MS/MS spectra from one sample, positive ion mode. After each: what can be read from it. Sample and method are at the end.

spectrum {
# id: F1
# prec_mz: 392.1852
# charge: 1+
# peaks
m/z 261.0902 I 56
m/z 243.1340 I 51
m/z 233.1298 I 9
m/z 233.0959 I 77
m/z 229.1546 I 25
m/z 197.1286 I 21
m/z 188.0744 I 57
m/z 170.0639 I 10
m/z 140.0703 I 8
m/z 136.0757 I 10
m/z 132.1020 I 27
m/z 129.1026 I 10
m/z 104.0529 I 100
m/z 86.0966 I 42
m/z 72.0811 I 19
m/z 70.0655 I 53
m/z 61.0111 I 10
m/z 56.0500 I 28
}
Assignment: Tentatively Met-Glu-Leu, CSCCC(N)C(=O)NC(CCC(=O)O)C(=O)NC(CC(C)C)C(=O)O or a related isomer (C16H29N3O6S, [M+H]+). Estimated probability 0.51. Retention time: 2.6 min.
Assigned peaks: 56.0500: C3H6N+; 61.0111: C2H5S+; 70.0655: C4H8N+; 72.0811: C4H10N+; 86.0966: C5H12N+; 104.0529: C4H10NS+; 129.1026: C6H13N2O+; 132.1020: C6H14NO2+; 136.0757: C8H10NO+; 140.0703: C7H10NO2+; 170.0639: C8H12NOS+; 188.0744: C8H14NO2S+; 197.1286: C10H17N2O2+ (loss of C6H13NO4S); 229.1546: C11H21N2O3+ (loss of C5H9NO3S); 233.0959: C9H17N2O3S+ (loss of C7H13NO3); 243.1340: C11H19N2O4+ (loss of C5H11NO2S); 261.0902: C10H17N2O4S+ (loss of C6H13NO2)
Chance of each structure for C16H29N3O6S [M+H]+: Met-Glu-Leu, CSCCC(N)C(=O)NC(CCC(=O)O)C(=O)NC(CC(C)C)C(=O)O 8%; Met-Glu-Ile, CCC(C)C(NC(=O)C(CCC(=O)O)NC(=O)C(N)CCSC)C(=O)O 6%; not listed 86%

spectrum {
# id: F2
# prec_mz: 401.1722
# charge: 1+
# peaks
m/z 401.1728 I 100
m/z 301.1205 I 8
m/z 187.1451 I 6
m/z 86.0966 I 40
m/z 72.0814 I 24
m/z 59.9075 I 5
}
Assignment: Low-mass fragments fit 86.0966 C5H12N+, 72.0814 C4H10N+. Possible markers: 86.0966 (leucine or isoleucine immonium). No formula scored well. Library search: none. Retention time: 2.8 min.

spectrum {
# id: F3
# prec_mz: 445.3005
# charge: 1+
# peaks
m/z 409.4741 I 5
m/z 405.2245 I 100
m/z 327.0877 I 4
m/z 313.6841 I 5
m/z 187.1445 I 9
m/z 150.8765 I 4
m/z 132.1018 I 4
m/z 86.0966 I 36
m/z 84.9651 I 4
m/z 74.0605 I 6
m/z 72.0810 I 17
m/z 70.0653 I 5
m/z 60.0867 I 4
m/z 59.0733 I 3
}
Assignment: Tentative composition C21H41N4O6+. A better scan would help confirm this. Much of the strong signal is not assigned to this ion. Retention time: 3.0 min.

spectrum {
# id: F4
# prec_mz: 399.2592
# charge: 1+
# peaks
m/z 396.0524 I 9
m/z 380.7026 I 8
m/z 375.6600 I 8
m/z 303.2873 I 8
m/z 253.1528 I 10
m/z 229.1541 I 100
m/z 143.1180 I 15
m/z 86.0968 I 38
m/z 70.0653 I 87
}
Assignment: Tentatively CCC(C)C(NC(=O)C1CCCN1C(=O)C(NC(=O)C(C)N)C(C)C)C(=O)O or a related isomer (C19H34N4O5, [M+H]+). Estimated probability 0.52. Retention time: 3.0 min.
Assigned peaks: 70.0653: C4H8N+; 86.0968: C5H12N+; 143.1180: C7H15N2O+; 229.1541: C11H21N2O3+ (loss of C8H14N2O2)
Chance of each structure for C19H34N4O5 [M+H]+: CCC(C)C(NC(=O)C1CCCN1C(=O)C(NC(=O)C(C)N)C(C)C)C(=O)O 36%; CC(C)CC(NC(=O)C1CCCN1C(=O)C(NC(=O)C(C)N)C(C)C)C(=O)O (in silico) 3%; not listed 61%

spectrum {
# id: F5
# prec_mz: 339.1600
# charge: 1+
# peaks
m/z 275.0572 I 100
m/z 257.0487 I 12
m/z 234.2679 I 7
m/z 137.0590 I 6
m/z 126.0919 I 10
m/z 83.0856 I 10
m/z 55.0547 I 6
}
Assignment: Low-mass fragments fit 126.0919 C7H12NO+, 83.0856 C6H11+, 55.0547 C4H7+. No formula scored well. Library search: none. Retention time: 3.7 min.

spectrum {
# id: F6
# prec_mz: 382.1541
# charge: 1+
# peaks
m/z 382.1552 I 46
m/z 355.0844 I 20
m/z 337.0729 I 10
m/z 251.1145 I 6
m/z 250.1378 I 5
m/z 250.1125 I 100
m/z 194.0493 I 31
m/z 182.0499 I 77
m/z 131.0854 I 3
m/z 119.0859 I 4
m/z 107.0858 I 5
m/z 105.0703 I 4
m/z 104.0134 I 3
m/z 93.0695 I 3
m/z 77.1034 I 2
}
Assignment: [M+H]+ of C16H23N5O4S, probably CSc1nc(NCC=C(C)C)c2ncn(C3OC(CO)C(O)C3O)c2n1. Estimated probability 0.73. Retention time: 4.3 min.
Assigned peaks: 105.0703: C8H9+; 107.0858: C8H11+; 119.0859: C9H11+; 182.0499: C6H8N5S+; 194.0493: C7H8N5S+ (loss of C9H16O4); 250.1125: C11H16N5S+ (*n1cnc2c(NCC=C(C)C)nc(SC)nc21); 250.1378: C13H20N3S+ (loss of C3H4N2O4); 382.1552: C16H24N5O4S+ (precursor)
Chance of each structure for C16H23N5O4S [M+H]+: CSc1nc(NCC=C(C)C)c2ncn(C3OC(CO)C(O)C3O)c2n1 73%; not listed 27%

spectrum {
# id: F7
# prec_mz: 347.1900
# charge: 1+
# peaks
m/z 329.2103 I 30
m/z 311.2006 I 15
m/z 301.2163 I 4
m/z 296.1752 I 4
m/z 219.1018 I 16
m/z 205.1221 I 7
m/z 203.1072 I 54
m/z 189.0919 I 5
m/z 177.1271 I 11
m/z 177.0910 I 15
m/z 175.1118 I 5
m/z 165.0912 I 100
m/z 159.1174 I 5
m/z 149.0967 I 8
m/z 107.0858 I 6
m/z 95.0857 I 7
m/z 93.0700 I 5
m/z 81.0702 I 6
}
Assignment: Low-mass fragments fit 159.1174 C12H15+, 149.0967 C10H13O+, 107.0858 C8H11+, 95.0857 C7H11+, 81.0702 C6H9+. No formula scored well. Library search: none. Retention time: 5.5 min.

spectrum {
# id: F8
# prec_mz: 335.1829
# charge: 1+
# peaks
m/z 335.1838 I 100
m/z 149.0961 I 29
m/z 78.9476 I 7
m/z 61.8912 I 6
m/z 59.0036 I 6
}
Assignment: Tentative composition C17H28NaO5+. This ion alone may not settle the call. Estimated probability 0.50. Retention time: 6.1 min.
Assigned peaks: 149.0961: C10H13O+ (loss of C7H15NaO4); 335.1838: C17H28NaO5+ (precursor)

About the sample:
Source: Rattus norvegicus
MS platform: Q Exactive
Preparation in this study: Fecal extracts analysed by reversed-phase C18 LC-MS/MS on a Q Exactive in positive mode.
Run details: material: feces; setting: normal light-dark cycle; treatment: control diet
Data set: ONR Primary - Rat - fecal
